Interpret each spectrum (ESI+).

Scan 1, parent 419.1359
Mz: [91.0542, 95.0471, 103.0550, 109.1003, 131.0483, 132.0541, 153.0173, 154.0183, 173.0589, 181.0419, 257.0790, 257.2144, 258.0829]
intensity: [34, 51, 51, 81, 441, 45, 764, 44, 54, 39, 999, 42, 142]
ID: Fragments with one fitting formula: 109.1003 C8H13+. Ranked ion formulas (unconfirmed): C19H23N4O5S+, score 0.23. Eluted at 894 s.

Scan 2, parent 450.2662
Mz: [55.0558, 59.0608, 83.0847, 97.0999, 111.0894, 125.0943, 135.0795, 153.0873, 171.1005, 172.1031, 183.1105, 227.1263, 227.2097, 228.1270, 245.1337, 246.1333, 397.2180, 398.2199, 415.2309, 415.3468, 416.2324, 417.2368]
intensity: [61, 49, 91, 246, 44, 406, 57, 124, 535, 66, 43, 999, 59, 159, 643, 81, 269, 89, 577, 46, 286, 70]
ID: Ion formula probably C21H40NO9+. Eluted at 860 s.
Annotated peaks: 83.0847 C6H11+; 97.0999 C7H13+; 125.0943 C8H13O+; 135.0795 C9H11O+; 171.1005 C9H15O3+; 227.1263 C12H19O4+; 246.1333 C11H20NO5+; 397.2180 C21H33O7+ loss of 2 H2O + NH3; 415.2309 C21H35O8+ loss of H2O + NH3

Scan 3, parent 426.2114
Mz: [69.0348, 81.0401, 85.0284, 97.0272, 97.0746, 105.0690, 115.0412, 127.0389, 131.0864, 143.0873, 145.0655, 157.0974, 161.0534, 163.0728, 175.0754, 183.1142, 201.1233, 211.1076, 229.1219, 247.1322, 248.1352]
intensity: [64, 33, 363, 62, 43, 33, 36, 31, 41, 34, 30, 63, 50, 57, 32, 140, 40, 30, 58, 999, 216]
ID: Ion C21H32NO8+, likely [M+NH4]+ of C21H28O8; structure open. This scan alone may not settle the call. Estimated probability 0.72. Eluted at 872 s.
Annotated peaks: 85.0284 C4H5O2+; 97.0272 C5H5O2+; 229.1219 C15H17O2+; 247.1322 C15H19O3+

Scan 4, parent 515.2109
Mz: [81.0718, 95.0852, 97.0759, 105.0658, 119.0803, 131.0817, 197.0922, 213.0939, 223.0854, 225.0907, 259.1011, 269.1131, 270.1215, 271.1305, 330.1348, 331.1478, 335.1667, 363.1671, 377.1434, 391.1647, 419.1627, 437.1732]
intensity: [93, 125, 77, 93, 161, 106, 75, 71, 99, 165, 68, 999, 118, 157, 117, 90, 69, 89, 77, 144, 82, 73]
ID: Fragments with one fitting formula: 119.0803 C4H11N2O2+, 97.0759 C5H9N2+, 95.0852 C7H11+. Eluted at 900 s.

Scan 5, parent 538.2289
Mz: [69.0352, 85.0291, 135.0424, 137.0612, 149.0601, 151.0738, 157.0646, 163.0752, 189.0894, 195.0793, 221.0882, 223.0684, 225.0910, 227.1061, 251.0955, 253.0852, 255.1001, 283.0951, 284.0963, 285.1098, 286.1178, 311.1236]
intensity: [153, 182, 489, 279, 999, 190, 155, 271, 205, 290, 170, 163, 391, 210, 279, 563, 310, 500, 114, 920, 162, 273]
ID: Ion C26H36NO11+, likely [M+NH4]+ of C26H32O11; structure open. This scan alone may not settle the call. Estimated probability 0.92. Eluted at 887 s.
Annotated peaks: 85.0291 C4H5O2+; 135.0424 C8H7O2+; 149.0601 C9H9O2+; 151.0738 C9H11O2+; 157.0646 C11H9O+; 163.0752 C10H11O2+; 189.0894 C12H13O2+; 195.0793 C14H11O+; 225.0910 C15H13O2+; 227.1061 C15H15O2+; 253.0852 C16H13O3+; 255.1001 C16H15O3+; 283.0951 C17H15O4+; 285.1098 C17H17O4+; 286.1178 C17H18O4+•
Chance of each structure for C26H32O11 [M+NH4]+: 0.46 COc1cc(CCCO)cc2c1OC(c1ccc3c(c1)OCO3)C2COC1OC(CO)C(O)C(O)C1O; 0.54 other

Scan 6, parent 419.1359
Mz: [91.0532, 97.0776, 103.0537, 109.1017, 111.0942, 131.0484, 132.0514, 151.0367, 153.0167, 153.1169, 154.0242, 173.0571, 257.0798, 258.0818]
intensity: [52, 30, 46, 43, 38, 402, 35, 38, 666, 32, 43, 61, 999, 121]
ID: Ranked ion formulas (unconfirmed): C19H23N4O5S+, score 0.24. Eluted at 899 s.

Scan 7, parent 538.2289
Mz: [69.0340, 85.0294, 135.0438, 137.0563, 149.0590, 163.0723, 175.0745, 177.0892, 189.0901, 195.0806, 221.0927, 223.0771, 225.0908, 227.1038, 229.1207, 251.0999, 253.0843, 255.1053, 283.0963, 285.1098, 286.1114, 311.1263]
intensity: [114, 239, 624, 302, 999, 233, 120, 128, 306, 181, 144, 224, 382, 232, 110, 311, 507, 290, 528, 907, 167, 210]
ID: Ion formula C26H36NO11+; adduct and structure open. Likely class: 2-arylbenzofuran flavonoids. This scan alone may not settle the call. Estimated probability 0.97. Eluted at 886 s.
Annotated peaks: 69.0340 C4H5O+; 135.0438 C8H7O2+; 149.0590 C9H9O2+; 175.0745 C11H11O2+; 177.0892 C11H13O2+; 189.0901 C12H13O2+; 195.0806 C14H11O+; 225.0908 C15H13O2+; 227.1038 C15H15O2+; 229.1207 C15H17O2+; 253.0843 C16H13O3+; 255.1053 C9H19O8+; 283.0963 C17H15O4+; 285.1098 C17H17O4+; 311.1263 C19H19O4+

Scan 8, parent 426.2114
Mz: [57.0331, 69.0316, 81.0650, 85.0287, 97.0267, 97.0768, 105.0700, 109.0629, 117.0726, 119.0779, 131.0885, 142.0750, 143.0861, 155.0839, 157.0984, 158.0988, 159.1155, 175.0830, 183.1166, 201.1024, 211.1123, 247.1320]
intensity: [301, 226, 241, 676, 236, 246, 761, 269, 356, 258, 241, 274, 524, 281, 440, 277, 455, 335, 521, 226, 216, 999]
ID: Ion formula probably C21H32NO8+. Estimated probability 0.81. Eluted at 882 s.
Annotated peaks: 57.0331 C3H5O+; 85.0287 C4H5O2+; 97.0267 C5H5O2+; 105.0700 C8H9+; 143.0861 C11H11+; 155.0839 C12H11+; 159.1155 C12H15+; 183.1166 C14H15+; 211.1123 C15H15O+; 247.1320 C15H19O3+

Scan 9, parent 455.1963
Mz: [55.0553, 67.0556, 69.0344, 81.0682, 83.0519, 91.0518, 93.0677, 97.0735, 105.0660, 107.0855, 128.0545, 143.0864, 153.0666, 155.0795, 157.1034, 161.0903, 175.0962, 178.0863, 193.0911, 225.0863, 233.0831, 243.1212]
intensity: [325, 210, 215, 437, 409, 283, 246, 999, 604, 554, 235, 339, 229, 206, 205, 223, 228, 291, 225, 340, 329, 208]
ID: Fragments with one fitting formula: 161.0903 C6H13N2O3+, 107.0855 C8H11+, 69.0344 C4H5O+. Eluted at 854 s.

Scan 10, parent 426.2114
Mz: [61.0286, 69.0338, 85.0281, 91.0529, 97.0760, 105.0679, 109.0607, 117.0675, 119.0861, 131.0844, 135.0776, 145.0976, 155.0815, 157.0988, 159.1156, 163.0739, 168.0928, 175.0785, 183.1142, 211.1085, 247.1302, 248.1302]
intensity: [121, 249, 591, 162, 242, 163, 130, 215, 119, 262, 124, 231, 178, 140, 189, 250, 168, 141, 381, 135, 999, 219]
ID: Ion C21H32NO8+, likely [M+NH4]+ of C21H28O8; structure open. This scan alone may not settle the call. Estimated probability 0.73. Eluted at 875 s.
Annotated peaks: 61.0286 C2H5O2+; 69.0338 C4H5O+; 85.0281 C4H5O2+; 91.0529 C7H7+; 119.0861 C9H11+; 131.0844 C10H11+; 159.1156 C12H15+; 163.0739 C10H11O2+; 168.0928 C13H12+•; 247.1302 C15H19O3+

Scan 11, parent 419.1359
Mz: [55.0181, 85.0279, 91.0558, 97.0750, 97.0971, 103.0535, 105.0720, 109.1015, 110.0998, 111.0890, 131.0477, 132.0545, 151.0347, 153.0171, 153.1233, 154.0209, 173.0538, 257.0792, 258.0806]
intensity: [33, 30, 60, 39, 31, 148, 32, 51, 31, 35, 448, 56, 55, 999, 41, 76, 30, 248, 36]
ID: Fragments with one fitting formula: 109.1015 C8H13+, 103.0535 C8H7+. Eluted at 899 s.

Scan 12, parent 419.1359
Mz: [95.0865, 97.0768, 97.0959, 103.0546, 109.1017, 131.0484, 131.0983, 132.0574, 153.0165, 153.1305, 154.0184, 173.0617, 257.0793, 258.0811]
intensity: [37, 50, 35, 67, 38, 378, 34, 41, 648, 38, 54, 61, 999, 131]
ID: Fragments with one fitting formula: 103.0546 C8H7+, 97.0768 C5H9N2+. Ranked ion formulas (unconfirmed): C19H23N4O5S+, score 0.12. Eluted at 897 s.

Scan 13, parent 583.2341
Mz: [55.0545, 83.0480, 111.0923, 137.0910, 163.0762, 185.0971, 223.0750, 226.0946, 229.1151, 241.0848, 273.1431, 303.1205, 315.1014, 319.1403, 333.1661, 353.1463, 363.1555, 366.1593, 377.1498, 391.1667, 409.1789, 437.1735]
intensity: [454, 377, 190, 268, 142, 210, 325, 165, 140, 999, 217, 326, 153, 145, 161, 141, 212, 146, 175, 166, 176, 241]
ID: Precursor loses C6H10O4 to 437.1735. Fragments with one fitting formula: 111.0923 C6H11N2+, 55.0545 C4H7+. Eluted at 857 s.

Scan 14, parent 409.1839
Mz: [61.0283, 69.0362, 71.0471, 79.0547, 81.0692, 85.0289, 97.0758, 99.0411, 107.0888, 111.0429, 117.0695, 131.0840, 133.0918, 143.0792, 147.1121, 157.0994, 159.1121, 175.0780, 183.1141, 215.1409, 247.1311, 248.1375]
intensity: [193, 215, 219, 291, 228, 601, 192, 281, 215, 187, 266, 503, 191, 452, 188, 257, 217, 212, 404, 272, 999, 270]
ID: Ion C21H29O8+, likely [M+H]+ of C21H28O8; structure open. Eluted at 878 s.

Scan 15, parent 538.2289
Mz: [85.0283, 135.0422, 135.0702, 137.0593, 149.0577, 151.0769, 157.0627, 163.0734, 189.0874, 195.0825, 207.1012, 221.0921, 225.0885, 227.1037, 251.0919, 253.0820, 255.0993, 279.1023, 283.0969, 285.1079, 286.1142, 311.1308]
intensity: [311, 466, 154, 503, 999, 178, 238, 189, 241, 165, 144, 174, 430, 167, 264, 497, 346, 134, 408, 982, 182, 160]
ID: Ion C26H36NO11+, likely [M+NH4]+ of C26H32O11; structure open. This scan alone may not settle the call. Estimated probability 0.93. Eluted at 889 s.
Annotated peaks: 85.0283 C4H5O2+; 135.0422 C8H7O2+; 137.0593 C8H9O2+; 149.0577 C9H9O2+; 157.0627 C11H9O+; 163.0734 C10H11O2+; 207.1012 C12H15O3+; 225.0885 C15H13O2+; 227.1037 C15H15O2+; 251.0919 C13H15O5+; 255.0993 C16H15O3+; 283.0969 C17H15O4+; 311.1308 C12H23O9+
Chance of each structure for C26H32O11 [M+NH4]+: 0.46 COc1cc(CCCO)cc2c1OC(c1ccc3c(c1)OCO3)C2COC1OC(CO)C(O)C(O)C1O; 0.54 other

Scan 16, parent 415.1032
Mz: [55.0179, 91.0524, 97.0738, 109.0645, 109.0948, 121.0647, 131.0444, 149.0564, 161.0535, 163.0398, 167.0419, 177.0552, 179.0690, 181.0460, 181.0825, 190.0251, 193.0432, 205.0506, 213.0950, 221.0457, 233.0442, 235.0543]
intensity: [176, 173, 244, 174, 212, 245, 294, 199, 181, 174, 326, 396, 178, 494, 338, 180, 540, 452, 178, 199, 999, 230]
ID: Fragments with one fitting formula: 55.0179 C3H3O+. Eluted at 876 s.

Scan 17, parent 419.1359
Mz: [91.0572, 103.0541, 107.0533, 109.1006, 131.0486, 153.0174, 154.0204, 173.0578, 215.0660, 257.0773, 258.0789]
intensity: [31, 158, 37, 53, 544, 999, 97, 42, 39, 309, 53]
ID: Fragments with one fitting formula: 109.1006 C8H13+, 103.0541 C8H7+. Eluted at 895 s.

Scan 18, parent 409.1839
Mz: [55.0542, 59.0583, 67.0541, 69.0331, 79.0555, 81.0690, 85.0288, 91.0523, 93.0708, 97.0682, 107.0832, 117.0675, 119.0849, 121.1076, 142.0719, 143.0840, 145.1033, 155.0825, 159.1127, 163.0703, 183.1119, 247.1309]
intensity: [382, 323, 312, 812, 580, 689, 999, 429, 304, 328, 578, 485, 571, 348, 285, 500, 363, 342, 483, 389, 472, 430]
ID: Ion formula C21H29O8+; adduct and structure open. Some main peaks are unassigned, so the spectrum may be mixed. Eluted at 878 s.

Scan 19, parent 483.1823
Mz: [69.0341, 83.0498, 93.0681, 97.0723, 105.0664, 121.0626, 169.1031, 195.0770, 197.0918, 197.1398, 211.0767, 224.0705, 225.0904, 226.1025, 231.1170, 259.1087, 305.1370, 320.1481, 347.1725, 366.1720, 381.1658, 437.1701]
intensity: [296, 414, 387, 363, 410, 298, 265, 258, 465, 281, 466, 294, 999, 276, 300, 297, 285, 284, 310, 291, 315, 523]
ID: Fragments with one fitting formula: 83.0498 C5H7O+, 69.0341 C4H5O+. Eluted at 855 s.

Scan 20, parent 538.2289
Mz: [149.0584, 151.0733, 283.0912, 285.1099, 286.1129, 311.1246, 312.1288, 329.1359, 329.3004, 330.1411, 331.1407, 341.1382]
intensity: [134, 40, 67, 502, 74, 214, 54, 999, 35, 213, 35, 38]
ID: [M+NH4]+ of C26H32O11; a weak lead is COc1cc(CCCO)cc2c1OC(c1ccc3c(c1)OCO3)C2COC1OC(CO)C(O)C(O)C1O or something close to it. Estimated probability 0.50. Eluted at 887 s.
Annotated peaks: 149.0584 C9H9O2+; 285.1099 C17H17O4+; 311.1246 C19H19O4+; 329.1359 C19H21O5+
Chance of each structure for C26H32O11 [M+NH4]+: 0.50 COc1cc(CCCO)cc2c1OC(c1ccc3c(c1)OCO3)C2COC1OC(CO)C(O)C(O)C1O; 0.50 other

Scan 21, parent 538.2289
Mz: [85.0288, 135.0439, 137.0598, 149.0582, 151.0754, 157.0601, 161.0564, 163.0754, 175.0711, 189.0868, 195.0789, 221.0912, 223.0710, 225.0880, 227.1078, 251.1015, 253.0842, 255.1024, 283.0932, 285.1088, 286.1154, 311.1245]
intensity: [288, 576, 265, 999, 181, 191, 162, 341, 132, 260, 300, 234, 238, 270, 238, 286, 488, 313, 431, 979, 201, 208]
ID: Ion formula C26H36NO11+; adduct and structure open. Likely class: 2-arylbenzofuran flavonoids. This scan alone may not settle the call. Estimated probability 0.97. Eluted at 884 s.
Annotated peaks: 85.0288 C4H5O2+; 135.0439 C8H7O2+; 137.0598 C8H9O2+; 149.0582 C9H9O2+; 151.0754 C9H11O2+; 163.0754 C10H11O2+; 195.0789 C14H11O+; 253.0842 C16H13O3+; 255.1024 C19H13N+•; 283.0932 C17H15O4+; 285.1088 C17H17O4+; 311.1245 C19H19O4+

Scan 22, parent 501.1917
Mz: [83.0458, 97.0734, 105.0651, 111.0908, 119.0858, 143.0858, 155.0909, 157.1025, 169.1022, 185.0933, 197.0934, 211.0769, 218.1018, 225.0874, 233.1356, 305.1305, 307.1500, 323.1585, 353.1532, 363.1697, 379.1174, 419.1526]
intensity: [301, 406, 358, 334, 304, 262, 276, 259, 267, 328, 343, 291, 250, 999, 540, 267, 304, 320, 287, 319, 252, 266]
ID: Fragments with one fitting formula: 143.0858 C11H11+, 119.0858 C9H11+, 111.0908 C6H11N2+. Eluted at 856 s.

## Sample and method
Source: Sarcandra hainanensis
MS platform: 6520B Q-TOF LC/MS
Material: plant extract
Data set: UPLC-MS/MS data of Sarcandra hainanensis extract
